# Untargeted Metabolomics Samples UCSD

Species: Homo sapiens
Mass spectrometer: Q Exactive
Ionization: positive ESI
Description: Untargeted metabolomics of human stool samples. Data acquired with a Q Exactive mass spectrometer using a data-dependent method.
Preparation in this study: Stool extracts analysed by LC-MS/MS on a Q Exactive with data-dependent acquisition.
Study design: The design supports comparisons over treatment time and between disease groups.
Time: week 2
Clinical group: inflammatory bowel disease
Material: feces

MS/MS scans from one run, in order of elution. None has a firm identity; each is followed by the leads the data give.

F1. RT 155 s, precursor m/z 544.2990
57.0681 ... 5
70.0655 ... 75 C4H8N+
70.9759 ... 5
72.0811 ... 45 C4H10N+
84.0444 ... 7 C4H6NO+
84.0810 ... 13 C5H10N+
86.0966 ... 100 C5H12N+
91.8911 ... 8
102.8777 ... 6
110.0714 ... 12 C5H8N3+
116.0707 ... 11 C5H10NO2+
118.8397 ... 6
120.0810 ... 11 C8H10N+
128.0632 ... 7
129.1026 ... 17 C6H13N2O+
136.0760 ... 6 C8H10NO+
197.1291 ... 7 C10H17N2O2+
201.0877 ... 8 C8H13N2O4+
201.1239 ... 13 C9H17N2O3+
215.1391 ... 8 C10H19N2O3+
217.0818 ... 8 C8H13N2O5+
217.1554 ... 7 C10H21N2O3+
223.0640 ... 6
229.1183 ... 16 C10H17N2O4+
229.1550 ... 57 C11H21N2O3+
298.1401 ... 16 C13H20N3O5+
301.2534 ... 6 C21H33O+
316.1508 ... 16 C13H22N3O6+
363.0940 ... 6
387.4008 ... 6
460.0688 ... 7
468.3946 ... 7
Annotation?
Tentative composition C24H42N5O9+. (p = 0.74)

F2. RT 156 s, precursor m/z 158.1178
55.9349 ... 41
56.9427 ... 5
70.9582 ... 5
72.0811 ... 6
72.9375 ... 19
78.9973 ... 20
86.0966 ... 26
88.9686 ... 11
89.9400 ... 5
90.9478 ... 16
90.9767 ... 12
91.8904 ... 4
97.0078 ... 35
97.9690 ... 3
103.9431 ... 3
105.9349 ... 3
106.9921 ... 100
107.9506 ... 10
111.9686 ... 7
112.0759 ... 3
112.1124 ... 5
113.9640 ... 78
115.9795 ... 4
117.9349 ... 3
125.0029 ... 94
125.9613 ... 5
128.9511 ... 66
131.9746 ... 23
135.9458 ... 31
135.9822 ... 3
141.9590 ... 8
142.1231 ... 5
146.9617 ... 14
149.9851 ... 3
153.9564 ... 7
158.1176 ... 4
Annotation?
C8H16NO2+; most likely C8H15NO2 as [M+H]+. No structure assigned. Much of the strong signal is not assigned to this ion.

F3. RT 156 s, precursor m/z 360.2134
70.0655 ... 10 C4H8N+
86.0966 ... 41 C5H12N+
87.0999 ... 2
88.0393 ... 2
91.8899 ... 2
91.8926 ... 3
120.0810 ... 4
132.1022 ... 5 C6H14NO2+
138.0530 ... 25
141.1025 ... 7 C7H13N2O+
155.1180 ... 3
156.1021 ... 7 C8H14NO2+
183.1136 ... 6 C9H15N2O2+
200.1396 ... 8 C9H18N3O2+
201.1239 ... 100 C9H17N2O3+
202.1275 ... 10
213.1239 ... 4
217.1336 ... 3
229.1185 ... 14 C10H17N2O4+
230.1225 ... 2
245.1286 ... 2
265.1159 ... 8
Which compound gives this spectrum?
Tentatively Asp-Leu-Ile, CCC(C)C(NC(=O)C(CC(C)C)NC(=O)C(N)CC(=O)O)C(=O)O or a related isomer (C16H29N3O6, [M+H]+). (p = 0.51).
Chance of each structure for C16H29N3O6 [M+H]+: 11% Asp-Ile-Ile, CCC(C)C(NC(=O)C(NC(=O)C(N)CC(=O)O)C(C)CC)C(=O)O | 8% Asp-Leu-Ile, CCC(C)C(NC(=O)C(CC(C)C)NC(=O)C(N)CC(=O)O)C(=O)O | 7% Asp-Leu-Leu, CC(C)CC(NC(=O)C(CC(C)C)NC(=O)C(N)CC(=O)O)C(=O)O | 7% Asp-Ile-Leu, CCC(C)C(NC(=O)C(N)CC(=O)O)C(=O)NC(CC(C)C)C(=O)O | 67% other

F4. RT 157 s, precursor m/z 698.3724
65.0868 ... 5
70.0654 ... 100 C4H8N+
71.0688 ... 6
72.0811 ... 7 C4H10N+
74.9013 ... 4
83.8892 ... 4
84.0809 ... 10 C5H10N+
86.0965 ... 12 C5H12N+
107.8662 ... 4
127.0869 ... 100 C6H11N2O+
128.0900 ... 4
129.1026 ... 10 C6H13N2O+
155.0817 ... 75 C7H11N2O2+
155.8483 ... 4
156.0850 ... 9
169.1339 ... 18 C9H17N2O+
181.1338 ... 7 C10H17N2O+
192.2003 ... 5
199.0535 ... 5
250.0535 ... 4
252.1342 ... 31 C12H18N3O3+
265.1147 ... 6 C8H17N4O6+
323.2082 ... 15 C16H27N4O3+
383.4371 ... 5
405.0904 ... 5 C13H17N4O11+
426.8174 ... 5
427.3302 ... 5
513.5237 ... 5
533.6559 ... 5
570.0751 ... 5
608.0264 ... 5
Annotation?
C31H52N7O11+; most likely C31H51N7O11 as [M+H]+. No structure assigned. (p = 0.88).
Chance of each structure for C31H51N7O11 [M+H]+: 7% CCC(C)C(NC(=O)C(CCC(=O)O)NC(=O)C(CO)NC(=O)C(NC(=O)C1CCCN1C(=O)C1CCCN1C(=O)CN)C(C)C)C(=O)O (in silico) | 6% CC(C)CC(NC(=O)C(CCC(=O)O)NC(=O)C(CO)NC(=O)C(NC(=O)C1CCCN1C(=O)C1CCCN1C(=O)CN)C(C)C)C(=O)O (in silico) | 87% other

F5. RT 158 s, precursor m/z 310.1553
86.0965 ... 6 C5H12N+
91.8922 ... 9
116.0707 ... 6 C5H10NO2+
120.0812 ... 10 C8H10N+
126.0916 ... 5 C7H12NO+
129.1024 ... 7 C6H13N2O+
133.1068 ... 5
145.8902 ... 5
186.0917 ... 60 C12H12NO+
187.0951 ... 9
200.1074 ... 38 C13H14NO+
201.1111 ... 6
225.8791 ... 5
228.1022 ... 22 C14H14NO2+
229.1056 ... 6
305.2350 ... 5
310.1551 ... 100 precursor
Which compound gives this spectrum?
C18H20N3O2+; most likely C18H19N3O2 as [M+H]+. No structure assigned. (p = 0.88).
Chance of each structure for C18H19N3O2 [M+H]+: 27% Cc1nccn1CC1CCc2c(c3cccc(O)c3n2C)C1=O | 13% Cc1nccn1CC1CCc2c(c3ccc(O)cc3n2C)C1=O | 10% Cc1nccn1CC1CCc2c(c3cc(O)ccc3n2C)C1=O | 50% other

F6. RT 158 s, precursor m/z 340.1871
70.0655 ... 19 C4H8N+
84.0445 ... 4
86.0966 ... 7 C5H12N+
116.0708 ... 100 C5H10NO2+
117.0741 ... 6
129.0661 ... 5 C5H9N2O2+
197.1289 ... 17 C10H17N2O2+
Which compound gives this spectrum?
Tentatively CCC(C)C(NC(=O)C1CCC(=O)N1)C(=O)N1CCCC1C(=O)O or a related isomer (C16H25N3O5, [M+H]+). (p = 0.60).
Chance of each structure for C16H25N3O5 [M+H]+: 60% CCC(C)C(NC(=O)C1CCC(=O)N1)C(=O)N1CCCC1C(=O)O | 11% CC(C)CC(NC(=O)C1CCC(=O)N1)C(=O)N1CCCC1C(=O)O | 29% other

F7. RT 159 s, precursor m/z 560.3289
69.0339 ... 15 C4H5O+
70.0655 ... 26
72.0811 ... 14
83.0493 ... 10 C5H7O+
84.0445 ... 8
84.0810 ... 12
85.0283 ... 5 C4H5O2+
86.0965 ... 50
87.0442 ... 41 C4H7O2+
89.0598 ... 100 C4H9O2+
91.8898 ... 8
91.8927 ... 9
95.0493 ... 7 C6H7O+
99.0442 ... 27 C5H7O2+
102.0551 ... 8
111.0442 ... 17 C6H7O2+
125.0600 ... 11 C7H9O2+
129.1025 ... 14
131.0707 ... 6 C6H11O3+
133.0863 ... 44 C6H13O3+
136.0762 ... 6
151.0971 ... 7 C6H15O4+
155.0130 ... 5
155.0708 ... 12 C8H11O3+
159.0917 ... 11
173.0813 ... 6 C8H13O4+
177.1126 ... 14 C8H17O4+
200.0381 ... 38
201.1237 ... 10
217.1077 ... 6 C10H17O5+
220.9359 ... 5
226.9408 ... 5
493.7112 ... 6
493.9905 ... 5
540.1332 ... 6
544.6643 ... 5
Identity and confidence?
Ion formula C24H50NO13+; adduct and structure open. A better scan would help confirm this. (p = 0.96)

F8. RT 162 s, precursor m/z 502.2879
70.0655 ... 2
84.0446 ... 2
86.0966 ... 33 C5H12N+
88.0394 ... 2
115.0868 ... 21 C5H11N2O+
132.1023 ... 21 C6H14NO2+
141.1027 ... 3
143.0818 ... 27 C6H11N2O2+
156.1020 ... 5 C8H14NO2+
183.1133 ... 2
201.1239 ... 100 C9H17N2O3+
202.1275 ... 8
203.1394 ... 11 C9H19N2O3+
229.1185 ... 54 C10H17N2O4+
230.1218 ... 5
245.1862 ... 2
274.1761 ... 9 C12H24N3O4+
284.1606 ... 4
300.1556 ... 37 C13H22N3O5+
301.1590 ... 5
371.1929 ... 9 C16H27N4O6+
Best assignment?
C22H40N5O8+; most likely C22H39N5O8 as [M+H]+. No structure assigned. (p = 0.80)

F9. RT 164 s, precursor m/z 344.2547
52.0714 ... 3
60.0812 ... 6 C3H10N+
71.9287 ... 3
72.0811 ... 12 C4H10N+
85.0285 ... 21 C4H5O2+
86.0966 ... 100 C5H12N+
87.0998 ... 6
89.0598 ... 23
89.8957 ... 3
91.8922 ... 8
118.0862 ... 4 C5H12NO2+
119.0859 ... 8 C9H11+
120.0814 ... 3
133.0863 ... 14
137.0965 ... 6 C9H13O+
165.0916 ... 5 C10H13O2+
173.1283 ... 7 C8H17N2O2+
177.1118 ... 6
185.1653 ... 11 C10H21N2O+
193.8951 ... 4
199.1809 ... 40 C11H23N2O+
200.1846 ... 5
213.1604 ... 4 C11H21N2O2+
227.1756 ... 20 C12H23N2O2+
231.1701 ... 5 C11H23N2O3+
310.3457 ... 4
322.6890 ... 4
327.2012 ... 6
Annotation?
Tentatively Leu-Ile-Val, CCC(C)C(NC(=O)C(N)CC(C)C)C(=O)NC(C(=O)O)C(C)C or a related isomer (C17H33N3O4, [M+H]+). (p = 0.50)

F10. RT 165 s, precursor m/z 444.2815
50.9720 ... 2
56.0499 ... 3
60.0011 ... 3
67.0164 ... 2
70.0655 ... 8 C4H8N+
72.0810 ... 17 C4H10N+
74.0603 ... 14 C3H8NO+
82.0243 ... 3
86.0965 ... 100 C5H12N+
87.1000 ... 4
116.0704 ... 3
120.0809 ... 3
132.1022 ... 16 C6H14NO2+
136.0762 ... 6 C8H10NO+
136.9074 ... 4
143.0821 ... 4
171.1132 ... 5 C8H15N2O2+
185.1652 ... 30 C10H21N2O+
187.1443 ... 7 C9H19N2O2+
189.1237 ... 7 C8H17N2O3+
192.0678 ... 3
197.1283 ... 3
201.1244 ... 3
213.1601 ... 12 C11H21N2O2+
215.1389 ... 10 C10H19N2O3+
216.1425 ... 4
233.1499 ... 27 C10H21N2O4+
256.1657 ... 5 C12H22N3O3+
286.8564 ... 3
302.2082 ... 6 C14H28N3O4+
367.6678 ... 3
Best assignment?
Tentative composition C20H38N5O6+. This ion alone may not settle the call. (p = 0.60)

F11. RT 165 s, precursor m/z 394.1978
70.0656 ... 10 C4H8N+
72.0812 ... 10 C4H10N+
86.0966 ... 100 C5H12N+
88.0395 ... 12 C3H6NO2+
120.0811 ... 91 C8H10N+
121.0845 ... 8
126.1395 ... 7
130.0657 ... 16 C9H8N+
137.1264 ... 7
143.1186 ... 7 C7H15N2O+
166.0867 ... 19 C9H12NO2+
171.1989 ... 7
175.0874 ... 25 C10H11N2O+
183.1135 ... 8 C9H15N2O2+
217.0981 ... 9 C12H13N2O2+
229.1192 ... 7 C10H17N2O4+
234.1242 ... 20 C12H16N3O2+
235.1080 ... 95 C12H15N2O3+
263.1034 ... 24 C13H15N2O4+
281.1139 ... 8 C13H17N2O5+
282.1418 ... 10
Which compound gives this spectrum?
C19H28N3O6+; most likely C19H27N3O6 as [M+H]+. No structure assigned. (p = 0.95).
Chance of each structure for C19H27N3O6 [M+H]+: 30% Asp-Phe-Leu, CC(C)CC(NC(=O)C(Cc1ccccc1)NC(=O)C(N)CC(=O)O)C(=O)O | 18% Asp-Phe-Ile, CCC(C)C(NC(=O)C(Cc1ccccc1)NC(=O)C(N)CC(=O)O)C(=O)O | 52% other

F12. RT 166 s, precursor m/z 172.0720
55.0548 ... 4
69.0703 ... 4
72.0447 ... 6 C3H6NO+
83.0857 ... 4
84.9599 ... 5
85.9456 ... 2
86.0966 ... 10
88.9527 ... 11
89.0711 ... 7 C3H9N2O+
89.9400 ... 4
90.9478 ... 2
91.8914 ... 6
93.0701 ... 5
100.1120 ... 2
107.0858 ... 3
107.9506 ... 9
109.1013 ... 3
111.0806 ... 10
112.0761 ... 2
121.0078 ... 3
122.0194 ... 5
125.0965 ... 7
128.0458 ... 100 C4H6N3O2+
129.0489 ... 3
130.9668 ... 21
131.9514 ... 3
132.0038 ... 3
132.9030 ... 3
148.9772 ... 24
149.9410 ... 2
149.9611 ... 2
150.0144 ... 7
153.0912 ... 2
172.0718 ... 40 precursor
What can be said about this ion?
Likely Metronidazole, Cc1ncc([N+](=O)[O-])n1CCO (C6H9N3O3, [M+H]+). (p = 0.75).
Chance of each structure for C6H9N3O3 [M+H]+: 75% Metronidazole, Cc1ncc([N+](=O)[O-])n1CCO | 25% other

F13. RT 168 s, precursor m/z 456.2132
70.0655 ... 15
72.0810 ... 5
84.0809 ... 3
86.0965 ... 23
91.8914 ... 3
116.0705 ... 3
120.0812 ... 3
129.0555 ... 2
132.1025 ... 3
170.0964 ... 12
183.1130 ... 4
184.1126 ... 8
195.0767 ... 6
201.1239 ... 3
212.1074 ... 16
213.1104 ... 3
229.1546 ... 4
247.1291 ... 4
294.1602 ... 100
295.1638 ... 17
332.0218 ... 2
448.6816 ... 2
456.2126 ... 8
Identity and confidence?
Precursor loses C6H10O5 to 294.1602. Candidate ion formulas, none certain: C24H30N3O6+, score 0.62. Top candidate: [M+H]+ of C24H29N3O6. Assuming C24H30N3O6+: fragment formulas: 294.1602 C18H20N3O+, 229.1546 C11H21N2O3+, 212.1074 C14H14NO+, 195.0767 C9H11N2O3+, 184.1126 C13H14N+, 170.0964 C12H12N+, 86.0965 C5H12N+, 72.0810 C4H10N+, 70.0655 C4H8N+. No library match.

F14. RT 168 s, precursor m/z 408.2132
53.9989 ... 3
72.0812 ... 3
84.0446 ... 16 C4H6NO+
86.0966 ... 100 C5H12N+
87.0999 ... 4
90.8975 ... 3
90.9766 ... 5
91.8909 ... 6
102.0551 ... 16 C4H8NO2+
120.0811 ... 84 C8H10N+
121.0844 ... 7
129.0661 ... 9 C5H9N2O2+
132.1022 ... 8 C6H14NO2+
136.0761 ... 6 C8H10NO+
141.0664 ... 5 C6H9N2O2+
143.1179 ... 4
166.0865 ... 86 C9H12NO2+
167.0901 ... 5
170.1178 ... 4
173.9719 ... 3
180.0948 ... 3
197.1291 ... 41 C10H17N2O2+
198.1325 ... 6
215.1392 ... 75 C10H19N2O3+
216.1427 ... 10
225.1233 ... 12 C11H17N2O3+
231.1128 ... 8 C13H15N2O2+
235.8370 ... 3
243.1345 ... 11 C11H19N2O4+
244.1377 ... 4
249.1240 ... 5 C13H17N2O3+
274.1386 ... 3
279.1704 ... 5 C15H23N2O3+
Best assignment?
Tentatively Glu-Ile-Phe, CCC(C)C(NC(=O)C(N)CCC(=O)O)C(=O)NC(Cc1ccccc1)C(=O)O or a related isomer (C20H29N3O6, [M+H]+). (p = 0.53).
Chance of each structure for C20H29N3O6 [M+H]+: 30% Glu-Leu-Phe, CC(C)CC(NC(=O)C(N)CCC(=O)O)C(=O)NC(Cc1ccccc1)C(=O)O | 28% Glu-Ile-Phe, CCC(C)C(NC(=O)C(N)CCC(=O)O)C(=O)NC(Cc1ccccc1)C(=O)O | 42% other

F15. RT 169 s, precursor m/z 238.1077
89.0598 ... 10 C4H9O2+
120.0810 ... 100 C8H10N+
121.0843 ... 8
133.0862 ... 5 C6H13O3+
166.0864 ... 9 C9H12NO2+
192.1023 ... 36 C11H14NO2+
193.1060 ... 5
Annotation?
[M+H]+ of C12H15NO4; best candidate, uncertain: N-lactoyl-phenylalanine, CC(O)C(=O)NC(Cc1ccccc1)C(=O)O. (p = 0.59).
Chance of each structure for C12H15NO4 [M+H]+: 59% N-lactoyl-phenylalanine, CC(O)C(=O)NC(Cc1ccccc1)C(=O)O | 7% 3-hydroxypropionyl phenylalanine, O=C(CCO)NC(Cc1ccccc1)C(=O)O | 34% other

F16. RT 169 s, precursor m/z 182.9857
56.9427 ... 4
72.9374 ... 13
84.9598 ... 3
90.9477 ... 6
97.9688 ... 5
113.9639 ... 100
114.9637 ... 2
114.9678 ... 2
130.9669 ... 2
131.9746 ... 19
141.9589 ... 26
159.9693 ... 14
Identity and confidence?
Reads as inorganic or metal-containing ion. (p = 0.80)
